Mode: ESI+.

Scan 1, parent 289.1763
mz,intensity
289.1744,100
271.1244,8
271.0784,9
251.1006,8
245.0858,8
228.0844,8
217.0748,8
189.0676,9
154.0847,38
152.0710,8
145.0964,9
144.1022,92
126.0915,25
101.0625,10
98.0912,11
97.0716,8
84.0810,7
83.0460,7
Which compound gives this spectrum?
Fragments with one fitting formula: 145.0964 C6H13N2O2+, 144.1022 C7H14NO2+, 126.0915 C7H12NO+, 84.0810 C5H10N+. RT 36 s.

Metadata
Organism or sample type: Homo sapiens
Acquired on: maXis
Material: feces
Data set: Danone fermentation study
